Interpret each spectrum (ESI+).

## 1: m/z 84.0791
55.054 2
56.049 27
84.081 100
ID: Likely formula C5H9N ([M+H]+, ion C5H10N+). Confidence 0.87. Elutes at 12.1 min. CE 50.
Fragment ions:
  55.054 C4H7+
  56.049 C3H6N+
  84.081 precursor
Possible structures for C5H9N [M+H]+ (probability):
  0.11 Pentanenitrile, CCCCC#N
  0.05 2-ethyl-3-methyl-2H-azirine, CCC1N=C1C
  0.05 2-Methylbutyronitrile, CCC(C)C#N
  0.79 other

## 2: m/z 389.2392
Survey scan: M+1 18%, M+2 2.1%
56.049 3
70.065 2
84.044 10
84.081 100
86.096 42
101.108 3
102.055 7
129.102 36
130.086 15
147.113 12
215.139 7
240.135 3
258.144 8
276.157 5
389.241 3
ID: [M+H]+ of C17H32N4O6; a weak lead is Lys-Ile-Glu, CCC(C)C(NC(=O)C(N)CCCCN)C(=O)NC(CCC(=O)O)C(=O)O or something close to it. Likely class: Polypeptides. Confidence 0.51. Elutes at 12.1 min. CE 50.
Fragment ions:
  84.044 C4H6NO+
  84.081 C5H10N+
  86.096 C5H12N+
  102.055 C4H8NO2+
  129.102 C6H13N2O+
  130.086 C6H12NO2+
  147.113 C6H15N2O2+
  215.139 C10H19N2O3+
  258.144 C11H20N3O4+
  389.241 precursor
Possible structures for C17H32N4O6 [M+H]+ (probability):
  0.30 Lys-Ile-Glu, CCC(C)C(NC(=O)C(N)CCCCN)C(=O)NC(CCC(=O)O)C(=O)O
  0.11 Lys-Leu-Glu, CC(C)CC(NC(=O)C(N)CCCCN)C(=O)NC(CCC(=O)O)C(=O)O
  0.59 other

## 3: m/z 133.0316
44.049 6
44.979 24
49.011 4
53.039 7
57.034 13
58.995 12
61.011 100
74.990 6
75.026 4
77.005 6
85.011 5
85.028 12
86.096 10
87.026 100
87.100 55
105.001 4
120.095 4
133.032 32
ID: Mass differences fit CH2O2 to 87.026. By mass alone: 85.028 C4H5O2+, 57.034 C3H5O+, 53.039 C4H5+. The spectrum may be mixed. Elutes at 12.1 min. CE 50.

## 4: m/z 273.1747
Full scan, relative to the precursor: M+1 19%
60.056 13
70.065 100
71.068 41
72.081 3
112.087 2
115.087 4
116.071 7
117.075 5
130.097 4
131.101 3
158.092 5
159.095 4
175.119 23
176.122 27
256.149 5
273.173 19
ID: Likely formula C11H21N5O3 ([M+H]+, ion C11H22N5O3+). What was isolated is the M+1 isotope of that ion. Confidence 0.93. Elutes at 12.1 min. CE 50.

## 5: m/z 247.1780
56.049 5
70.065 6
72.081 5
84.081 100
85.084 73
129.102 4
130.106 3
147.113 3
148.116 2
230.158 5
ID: By mass alone: 84.081 C5H10N+, 70.065 C4H8N+, 56.049 C3H6N+. Possible markers: 84.081 (lysine or pipecolate immonium). The spectrum may be mixed. Elutes at 12.1 min. CE 50.

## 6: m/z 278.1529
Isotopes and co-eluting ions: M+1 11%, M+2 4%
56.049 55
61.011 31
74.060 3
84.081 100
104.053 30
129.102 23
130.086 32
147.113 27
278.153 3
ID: [M+H]+ of C11H23N3O3S; a weak lead is methionyllysine, CSCCC(N)C(=O)NC(CCCCN)C(=O)O or something close to it. Confidence 0.66. Elutes at 12.1 min. CE 50.
Fragment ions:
  56.049 C3H6N+
  61.011 C2H5S+
  84.081 C5H10N+
  104.053 C4H10NS+
  129.102 C6H13N2O+
  130.086 C6H12NO2+
  147.113 C6H15N2O2+
  278.153 precursor
Possible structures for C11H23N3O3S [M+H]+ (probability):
  0.66 methionyllysine, CSCCC(N)C(=O)NC(CCCCN)C(=O)O
  0.34 other

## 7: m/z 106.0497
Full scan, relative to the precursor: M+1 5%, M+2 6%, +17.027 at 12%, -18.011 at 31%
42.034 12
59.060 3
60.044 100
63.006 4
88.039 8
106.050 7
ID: [M+H]+ of C3H7NO3, probably SERINE, NC(CO)C(=O)O. Likely class: Carboxylic acids and derivatives. Confidence 0.72. Elutes at 12.2 min. CE 50.
Fragment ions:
  42.034 C2H4N+
  60.044 C2H6NO+
  88.039 C3H6NO2+
  106.050 precursor
Possible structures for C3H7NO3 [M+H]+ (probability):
  0.72 SERINE, NC(CO)C(=O)O
  0.28 other

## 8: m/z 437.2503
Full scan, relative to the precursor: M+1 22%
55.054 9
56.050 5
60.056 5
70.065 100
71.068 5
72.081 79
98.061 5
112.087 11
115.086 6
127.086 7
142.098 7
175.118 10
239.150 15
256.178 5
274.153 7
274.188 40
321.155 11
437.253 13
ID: [M+H]+ of C20H32N6O5; a weak lead is Val-Arg-Tyr, CC(C)C(N)C(=O)NC(CCCN=C(N)N)C(=O)NC(Cc1ccc(O)cc1)C(=O)O or something close to it. Confidence 0.52. Elutes at 12.2 min. CE 50.
Fragment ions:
  55.054 C4H7+
  56.050 C3H6N+
  70.065 C4H8N+
  72.081 C4H10N+
  98.061 C5H8NO+
  112.087 C5H10N3+
  115.086 C5H11N2O+
  127.086 C6H11N2O+
  142.098 C6H12N3O+
  175.118 C6H15N4O2+
  239.150 C11H19N4O2+
  274.188 C11H24N5O3+
  321.155 C15H21N4O4+
  437.253 precursor
Possible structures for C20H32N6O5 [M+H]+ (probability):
  0.29 Val-Arg-Tyr, CC(C)C(N)C(=O)NC(CCCN=C(N)N)C(=O)NC(Cc1ccc(O)cc1)C(=O)O
  0.71 other

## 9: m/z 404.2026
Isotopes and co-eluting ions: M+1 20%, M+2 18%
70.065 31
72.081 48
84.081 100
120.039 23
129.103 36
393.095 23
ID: By mass alone: 84.081 C5H10N+, 72.081 C4H10N+, 70.065 C4H8N+. Possible markers: 84.081 (lysine or pipecolate immonium), 70.065 (proline immonium). Elutes at 12.2 min. CE 50.

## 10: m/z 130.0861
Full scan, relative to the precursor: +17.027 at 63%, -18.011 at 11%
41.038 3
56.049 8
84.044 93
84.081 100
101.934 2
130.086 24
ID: Tentatively Pipecolic acid, O=C(O)C1CCCCN1 (C6H11NO2, [M+H]+). Confidence 0.70. Elutes at 12.2 min. CE 50.
Fragment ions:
  56.049 C3H6N+
  84.044 C4H6NO+
  84.081 C5H10N+
  130.086 precursor
Possible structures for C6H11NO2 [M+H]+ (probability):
  0.70 Pipecolic acid, O=C(O)C1CCCCN1
  0.30 other

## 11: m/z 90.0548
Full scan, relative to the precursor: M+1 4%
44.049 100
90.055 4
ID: Tentatively Alanine, CC(N)C(=O)O (C3H7NO2, [M+H]+). Confidence 0.51. Elutes at 12.2 min. CE 50.
Fragment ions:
  44.049 C2H6N+
  90.055 precursor
Possible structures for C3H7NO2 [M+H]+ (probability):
  0.51 Alanine, CC(N)C(=O)O
  0.13 Sarcosine, CNCC(=O)O
  0.36 other

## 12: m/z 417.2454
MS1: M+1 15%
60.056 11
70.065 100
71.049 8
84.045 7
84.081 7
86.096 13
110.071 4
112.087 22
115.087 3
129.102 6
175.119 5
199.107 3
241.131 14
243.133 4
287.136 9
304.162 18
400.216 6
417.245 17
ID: [M+H]+ of C17H32N6O6; a weak lead is Arg-Glu-Ile, CCC(C)C(NC(=O)C(CCC(=O)O)NC(=O)C(N)CCCN=C(N)N)C(=O)O or something close to it. Confidence 0.52. Elutes at 12.2 min. CE 50.
Fragment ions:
  70.065 C4H8N+
  71.049 C4H7O+
  84.045 C4H6NO+
  84.081 C5H10N+
  86.096 C5H12N+
  112.087 C5H10N3+
  129.102 C6H13N2O+
  175.119 C6H15N4O2+
  241.131 C12H19NO4+•
  417.245 precursor
Possible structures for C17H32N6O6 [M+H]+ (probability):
  0.18 Arg-Glu-Ile, CCC(C)C(NC(=O)C(CCC(=O)O)NC(=O)C(N)CCCN=C(N)N)C(=O)O
  0.11 Arg-Glu-Leu, CC(C)CC(NC(=O)C(CCC(=O)O)NC(=O)C(N)CCCN=C(N)N)C(=O)O
  0.71 other

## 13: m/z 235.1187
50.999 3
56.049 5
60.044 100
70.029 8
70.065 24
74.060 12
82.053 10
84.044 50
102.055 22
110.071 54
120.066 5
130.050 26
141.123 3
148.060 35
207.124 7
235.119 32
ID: [M+H]+ of C11H14N4O2, probably Cyclo(his-pro), O=C1C(Cc2cnc[nH]2)N=C(O)C2CCCN12. A better scan would help confirm this. Confidence 0.86. The spectrum may be mixed. Elutes at 12.2 min. CE 50.
Fragment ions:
  56.049 C3H6N+
  60.044 C2H6NO+
  70.029 C3H4NO+
  70.065 C4H8N+ pyrrolinium (proline/pyrrolidine immonium)
  74.060 C3H8NO+
  84.044 C4H6NO+
  102.055 C4H8NO2+
  110.071 C5H8N3+ histidine immonium
  207.124 C10H15N4O+
  235.119 precursor
Possible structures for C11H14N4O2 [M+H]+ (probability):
  0.86 Cyclo(his-pro), O=C1C(Cc2cnc[nH]2)N=C(O)C2CCCN12
  0.14 other

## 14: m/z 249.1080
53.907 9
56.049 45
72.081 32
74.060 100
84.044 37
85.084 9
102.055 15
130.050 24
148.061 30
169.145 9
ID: Likely Thr-Glu, CC(O)C(N)C(=O)NC(CCC(=O)O)C(=O)O or a close isomer (C9H16N2O6, [M+H]+). Likely class: Carboxylic acids and derivatives. Confidence 0.71. Elutes at 12.2 min. CE 50.
Fragment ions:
  56.049 C3H6N+
  72.081 C4H10N+
  74.060 C3H8NO+
  84.044 C4H6NO+
  102.055 C4H8NO2+
  130.050 C5H8NO3+
  148.061 C5H10NO4+
Possible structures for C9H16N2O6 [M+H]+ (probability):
  0.71 Thr-Glu, CC(O)C(N)C(=O)NC(CCC(=O)O)C(=O)O
  0.29 other

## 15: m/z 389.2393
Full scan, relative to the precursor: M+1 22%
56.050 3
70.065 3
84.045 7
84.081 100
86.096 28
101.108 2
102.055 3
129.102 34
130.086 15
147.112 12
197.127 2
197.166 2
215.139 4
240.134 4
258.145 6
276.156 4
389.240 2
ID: [M+H]+ of C17H32N4O6; a weak lead is Lys-Ile-Glu, CCC(C)C(NC(=O)C(N)CCCCN)C(=O)NC(CCC(=O)O)C(=O)O or something close to it. Confidence 0.51. Elutes at 12.2 min. CE 50.
Fragment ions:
  84.045 C4H6NO+
  84.081 C5H10N+
  86.096 C5H12N+
  129.102 C6H13N2O+
  130.086 C6H12NO2+
  147.112 C6H15N2O2+
  215.139 C10H19N2O3+
  258.145 C11H20N3O4+
  389.240 precursor
Possible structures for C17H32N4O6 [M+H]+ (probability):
  0.30 Lys-Ile-Glu, CCC(C)C(NC(=O)C(N)CCCCN)C(=O)NC(CCC(=O)O)C(=O)O
  0.11 Lys-Leu-Glu, CC(C)CC(NC(=O)C(N)CCCCN)C(=O)NC(CCC(=O)O)C(=O)O
  0.59 other

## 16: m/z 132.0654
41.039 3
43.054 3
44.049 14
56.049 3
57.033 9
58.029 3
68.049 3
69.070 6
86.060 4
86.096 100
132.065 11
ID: The ion is C5H10NO3+. Much of the strong signal is not assigned to this ion. The spectrum may be mixed. Elutes at 12.2 min. CE 50.

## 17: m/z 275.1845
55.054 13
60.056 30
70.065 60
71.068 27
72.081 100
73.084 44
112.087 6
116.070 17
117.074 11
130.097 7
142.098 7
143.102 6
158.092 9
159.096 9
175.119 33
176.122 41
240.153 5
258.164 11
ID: By mass alone: 158.092 C6H12N3O2+, 142.098 C6H12N3O+, 130.097 C5H12N3O+, 112.087 C5H10N3+, 72.081 C4H10N+, 70.065 C4H8N+, 55.054 C4H7+. Possible markers: 70.065 (proline immonium). The spectrum may be mixed. Elutes at 12.2 min. CE 50.

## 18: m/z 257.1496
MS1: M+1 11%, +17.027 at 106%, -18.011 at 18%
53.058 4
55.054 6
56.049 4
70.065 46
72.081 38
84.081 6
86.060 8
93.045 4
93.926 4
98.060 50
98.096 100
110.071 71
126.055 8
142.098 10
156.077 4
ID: Likely formula C12H20N2O4 ([M+H]+, ion C12H21N2O4+). Confidence 0.71. Elutes at 12.2 min. CE 50.
Fragment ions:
  55.054 C4H7+
  56.049 C3H6N+
  70.065 C4H8N+
  72.081 C4H10N+
  84.081 C5H10N+
  86.060 C4H8NO+
  93.045 C5H5N2+
  98.060 C5H8NO+
  98.096 C6H12N+
  126.055 C6H8NO2+
Possible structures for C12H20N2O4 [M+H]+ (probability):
  0.10 CCC(C)C(NC(=O)CN1CCCC1=O)C(=O)O
  0.06 CC(C)CC(NC(=O)C1CCCN1C=O)C(=O)O (in silico)
  0.05 CCC(C)C(NC(=O)C1CCCN1C=O)C(=O)O (in silico)
  0.03 CC(C)CC(NC(=O)CN1CCCC1=O)C(=O)O
  0.76 other

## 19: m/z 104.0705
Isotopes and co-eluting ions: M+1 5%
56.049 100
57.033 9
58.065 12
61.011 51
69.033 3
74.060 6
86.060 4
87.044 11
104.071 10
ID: Likely formula C4H9NO2 ([M+H]+, ion C4H10NO2+). Confidence 0.86. Elutes at 12.2 min. CE 50.
Fragment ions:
  56.049 C3H6N+
  57.033 C3H5O+
  58.065 C3H8N+
  74.060 C3H8NO+
  87.044 C4H7O2+
  104.071 precursor
Possible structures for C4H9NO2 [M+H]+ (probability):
  0.11 (3-aminooxetan-3-yl)methanol, NC1(CO)COC1
  0.89 other

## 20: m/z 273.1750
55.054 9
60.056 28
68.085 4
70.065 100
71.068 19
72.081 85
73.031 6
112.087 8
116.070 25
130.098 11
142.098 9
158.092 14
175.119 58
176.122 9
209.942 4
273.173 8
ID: Likely formula C11H21N5O3 ([M+H]+, ion C11H22N5O3+). What was isolated is the M+1 isotope of that ion. Confidence 0.79. Elutes at 12.2 min. CE 50.

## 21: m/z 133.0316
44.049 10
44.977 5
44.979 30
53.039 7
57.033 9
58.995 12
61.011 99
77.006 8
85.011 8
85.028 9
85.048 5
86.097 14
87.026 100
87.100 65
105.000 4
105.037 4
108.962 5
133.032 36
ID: Mass differences fit CH2O2 to 87.026. By mass alone: 85.028 C4H5O2+, 57.033 C3H5O+, 53.039 C4H5+. The spectrum may be mixed. Elutes at 12.2 min. CE 50.

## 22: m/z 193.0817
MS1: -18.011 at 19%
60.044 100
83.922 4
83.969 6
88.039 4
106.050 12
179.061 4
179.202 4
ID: [M+H]+ of C6H12N2O5; a weak lead is H-ser-ser-oh, NC(CO)C(=O)NC(CO)C(=O)O or something close to it. Confidence 0.65. Elutes at 12.2 min. CE 50.
Fragment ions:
  60.044 C2H6NO+
  88.039 C3H6NO2+
  106.050 C3H8NO3+
Possible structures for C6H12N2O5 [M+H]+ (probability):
  0.65 H-ser-ser-oh, NC(CO)C(=O)NC(CO)C(=O)O
  0.35 other

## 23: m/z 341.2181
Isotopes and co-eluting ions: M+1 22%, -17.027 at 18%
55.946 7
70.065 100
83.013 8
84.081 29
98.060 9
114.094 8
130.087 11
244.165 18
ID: [M+H]+ of C16H28N4O4; a weak lead is prolylprolyllysine, NCCCCC(NC(=O)C1CCCN1C(=O)C1CCCN1)C(=O)O or something close to it. Confidence 0.66. Elutes at 12.2 min. CE 50.
Fragment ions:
  70.065 C4H8N+
  83.013 C4H3O2+
  84.081 C5H10N+
  98.060 C5H8NO+
  130.087 C6H12NO2+
  244.165 C11H22N3O3+
Possible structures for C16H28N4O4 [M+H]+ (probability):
  0.13 prolylprolyllysine, NCCCCC(NC(=O)C1CCCN1C(=O)C1CCCN1)C(=O)O
  0.87 other

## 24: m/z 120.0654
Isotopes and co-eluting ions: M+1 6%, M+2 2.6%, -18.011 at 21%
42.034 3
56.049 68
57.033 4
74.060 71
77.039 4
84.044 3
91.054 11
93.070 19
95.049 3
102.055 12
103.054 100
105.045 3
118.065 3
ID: The ion is C4H10NO3+. Confidence 1.00. Elutes at 12.2 min. CE 50.
Fragment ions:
  56.049 C3H6N+
  74.060 C3H8NO+
  102.055 C4H8NO2+

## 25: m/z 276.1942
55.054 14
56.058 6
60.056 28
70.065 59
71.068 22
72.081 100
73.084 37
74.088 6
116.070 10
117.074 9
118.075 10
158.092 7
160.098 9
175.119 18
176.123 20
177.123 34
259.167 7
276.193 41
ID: By mass alone: 116.070 C5H10NO2+, 72.081 C4H10N+, 70.065 C4H8N+, 55.054 C4H7+. Possible markers: 70.065 (proline immonium). The spectrum may be mixed. Elutes at 12.2 min. CE 50.

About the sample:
MS platform: Thermo Orbitrap Exploris 240
Run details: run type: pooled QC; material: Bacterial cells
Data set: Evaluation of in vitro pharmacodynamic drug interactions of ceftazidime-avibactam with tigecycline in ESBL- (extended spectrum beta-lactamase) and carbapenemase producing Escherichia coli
